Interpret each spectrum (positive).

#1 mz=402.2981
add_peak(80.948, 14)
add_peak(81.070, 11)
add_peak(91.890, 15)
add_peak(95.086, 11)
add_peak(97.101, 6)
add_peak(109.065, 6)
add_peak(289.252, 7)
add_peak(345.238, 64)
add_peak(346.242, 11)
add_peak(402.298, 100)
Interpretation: Fragments with one fitting formula: 109.065 C7H9O+, 97.101 C7H13+, 95.086 C7H11+, 81.070 C6H9+. Formula: undetermined. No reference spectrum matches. RT 6.1 min.

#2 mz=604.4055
add_peak(57.070, 12) (C4H9+)
add_peak(71.086, 20) (C5H11+)
add_peak(85.101, 14) (C6H13+)
add_peak(87.044, 56) (C4H7O2+)
add_peak(89.060, 17) (C4H9O2+)
add_peak(103.039, 100) (C4H7O3+)
add_peak(121.065, 16) (C8H9O+)
add_peak(131.071, 18) (C6H11O3+)
add_peak(133.086, 12) (C6H13O3+)
add_peak(291.232, 13) (C19H31O2+)
Interpretation: [M+NH4]+ of C31H54O10; a weak lead is CCCCCCCCCc1ccc(OCCOCCOCCOCCOCCOCCOCCOCC(=O)O)cc1 or something close to it. Likely class: Phenol ethers. RT 5.9 min.
Structure candidates for C31H54O10 [M+NH4]+, most likely first: CCCCCCCCCc1ccc(OCCOCCOCCOCCOCCOCCOCCOCC(=O)O)cc1, p=0.39; CCC(C)CCC(CC)c1ccc(OCCOCCOCCOCCOCCOCCOCCOCC(=O)O)cc1, p=0.05; CCCCCCC(C)(C)c1ccc(OCCOCCOCCOCCOCCOCCOCCOCC(=O)O)cc1 (in silico), p=0.03; none of these, p=0.53

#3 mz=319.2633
add_peak(67.055, 17) (C5H7+)
add_peak(81.070, 25) (C6H9+)
add_peak(87.044, 29) (C4H7O2+)
add_peak(89.060, 25)
add_peak(93.070, 20) (C7H9+)
add_peak(95.049, 28) (C6H7O+)
add_peak(95.086, 21) (C7H11+)
add_peak(109.101, 14) (C8H13+)
add_peak(113.060, 100) (C6H9O2+)
add_peak(165.091, 45) (C10H13O2+)
Interpretation: A weak lead: FA 20:4 methyl ester, C21H34O2, [M+H]+. RT 6.1 min.

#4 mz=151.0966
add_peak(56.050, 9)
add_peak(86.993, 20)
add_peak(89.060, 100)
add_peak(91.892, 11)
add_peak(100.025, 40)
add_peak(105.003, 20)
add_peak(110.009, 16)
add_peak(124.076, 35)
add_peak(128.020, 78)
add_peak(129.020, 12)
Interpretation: The ion is C6H15O4+. May be an in-source fragment. Some main peaks are unassigned, so the spectrum may be mixed. RT 6.4 min.

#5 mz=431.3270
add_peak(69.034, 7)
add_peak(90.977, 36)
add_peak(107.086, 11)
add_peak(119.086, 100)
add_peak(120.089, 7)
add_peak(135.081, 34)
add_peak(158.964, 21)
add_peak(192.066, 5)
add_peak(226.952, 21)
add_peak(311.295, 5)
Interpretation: Fragments with one fitting formula: 135.081 C9H11O+, 119.086 C9H11+, 107.086 C8H11+, 69.034 C4H5O+. Formula: undetermined. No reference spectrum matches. RT 6.4 min.

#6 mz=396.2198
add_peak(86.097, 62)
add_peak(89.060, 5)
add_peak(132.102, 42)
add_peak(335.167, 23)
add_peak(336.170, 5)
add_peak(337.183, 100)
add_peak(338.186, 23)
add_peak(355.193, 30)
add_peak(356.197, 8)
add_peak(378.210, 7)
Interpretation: Candidate ion formulas, none certain: C21H34NO4S+ 0.82. If C21H34NO4S+: main product ions: 378.210 C21H32NO3S+, 355.193 C19H31O4S+, 337.183 C19H29O3S+, 335.167 C19H27O3S+, 132.102 C6H14NO2+, 86.097 C5H12N+. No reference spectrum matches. RT 6.0 min.

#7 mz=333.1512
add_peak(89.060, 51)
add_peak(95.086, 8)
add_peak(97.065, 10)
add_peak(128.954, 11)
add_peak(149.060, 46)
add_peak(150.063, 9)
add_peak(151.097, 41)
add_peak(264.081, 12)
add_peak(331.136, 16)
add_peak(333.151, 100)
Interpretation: Fragments with one fitting formula: 151.097 C6H15O4+, 97.065 C6H9O+, 95.086 C7H11+, 89.060 C4H9O2+. Often a marker: 89.060 (polyethylene glycol unit); isomers are possible. Formula: undetermined. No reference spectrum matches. RT 6.4 min.

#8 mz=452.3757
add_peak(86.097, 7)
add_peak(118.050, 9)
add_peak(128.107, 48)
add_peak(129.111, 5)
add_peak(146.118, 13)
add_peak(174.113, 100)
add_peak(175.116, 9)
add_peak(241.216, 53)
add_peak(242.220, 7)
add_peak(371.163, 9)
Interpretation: Fragments with one fitting formula: 174.113 C8H16NO3+, 146.118 C7H16NO2+, 128.107 C7H14NO+, 118.050 C4H8NO3+, 86.097 C5H12N+. Formula: undetermined. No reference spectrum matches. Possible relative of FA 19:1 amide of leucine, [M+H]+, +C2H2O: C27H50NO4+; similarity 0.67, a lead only. RT 5.8 min.

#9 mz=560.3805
add_peak(57.070, 13) (C4H9+)
add_peak(71.086, 23) (C5H11+)
add_peak(85.101, 18) (C6H13+)
add_peak(87.044, 51) (C4H7O2+)
add_peak(89.060, 32) (C4H9O2+)
add_peak(90.977, 12)
add_peak(103.039, 100) (C4H7O3+)
add_peak(121.065, 19) (C8H9O+)
add_peak(131.071, 20) (C6H11O3+)
add_peak(133.086, 12) (C6H13O3+)
Interpretation: [M+NH4]+ of C29H50O9; a weak lead is CCCCCCCCCc1ccc(OCCOCCOCCOCCOCCOCCOCC(=O)O)cc1 or something close to it. RT 5.9 min.
Structure candidates for C29H50O9 [M+NH4]+, most likely first: CCCCCCCCCc1ccc(OCCOCCOCCOCCOCCOCCOCC(=O)O)cc1, p=0.36; CCC(C)CCC(CC)c1ccc(OCCOCCOCCOCCOCCOCCOCC(=O)O)cc1, p=0.08; none of these, p=0.56

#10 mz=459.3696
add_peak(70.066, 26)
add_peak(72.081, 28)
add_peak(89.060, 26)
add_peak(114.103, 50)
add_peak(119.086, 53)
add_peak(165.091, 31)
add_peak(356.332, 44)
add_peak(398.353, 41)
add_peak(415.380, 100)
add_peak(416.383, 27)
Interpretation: Losses from the precursor: CO2 to 415.380. Fragments with one fitting formula: 119.086 C9H11+, 114.103 C5H12N3+, 89.060 C4H9O2+, 72.081 C4H10N+, 70.066 C4H8N+. Often a marker: 89.060 (polyethylene glycol unit), 70.066 (proline immonium); isomers are possible. Candidate ion formulas, none certain: C27H47N4O2+ 0.42. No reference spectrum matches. RT 5.7 min.

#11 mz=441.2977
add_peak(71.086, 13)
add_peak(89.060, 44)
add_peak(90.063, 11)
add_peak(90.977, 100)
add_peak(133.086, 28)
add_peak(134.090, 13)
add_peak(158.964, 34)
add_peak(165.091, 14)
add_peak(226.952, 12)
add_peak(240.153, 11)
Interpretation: Tentative composition C26H42NaO4+. Some main peaks are unassigned, so the spectrum may be mixed. RT 6.2 min.

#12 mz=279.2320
add_peak(67.055, 62) (C5H7+)
add_peak(69.070, 74) (C5H9+)
add_peak(81.070, 85) (C6H9+)
add_peak(93.070, 46) (C7H9+)
add_peak(95.086, 61) (C7H11+)
add_peak(107.086, 38) (C8H11+)
add_peak(135.117, 39) (C10H15+)
add_peak(149.024, 100)
add_peak(153.128, 40) (C10H17O+)
add_peak(279.232, 46) (C18H31O2+ precursor)
Interpretation: The ion is C18H31O2+. Likely class: Fatty Acyls. RT 5.9 min.

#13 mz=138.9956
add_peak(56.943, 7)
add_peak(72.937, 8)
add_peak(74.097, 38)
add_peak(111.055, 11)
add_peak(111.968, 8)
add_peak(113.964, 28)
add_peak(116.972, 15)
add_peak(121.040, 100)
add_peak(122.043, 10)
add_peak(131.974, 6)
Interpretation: Reads as inorganic or metal-containing ion. RT 6.3 min.

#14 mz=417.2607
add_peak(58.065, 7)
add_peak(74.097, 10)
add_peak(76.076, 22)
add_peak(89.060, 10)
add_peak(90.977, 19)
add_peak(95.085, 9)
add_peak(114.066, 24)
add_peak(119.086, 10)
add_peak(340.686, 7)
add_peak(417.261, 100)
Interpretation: Tentative composition C23H38NaO5+. This scan alone may not settle the call. RT 5.7 min.

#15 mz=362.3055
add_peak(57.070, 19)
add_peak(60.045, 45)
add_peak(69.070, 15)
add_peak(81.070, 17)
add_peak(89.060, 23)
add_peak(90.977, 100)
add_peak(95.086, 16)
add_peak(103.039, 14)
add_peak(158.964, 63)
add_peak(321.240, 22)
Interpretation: Tentative composition C23H40NO2+. Some main peaks are unassigned, so the spectrum may be mixed. RT 6.1 min.

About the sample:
Species: Homo sapiens
Acquired on: Q Exactive
Study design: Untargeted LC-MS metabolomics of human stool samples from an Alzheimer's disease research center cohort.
This injection: material: stool
Data set: U19 Stanford ADRC Samples
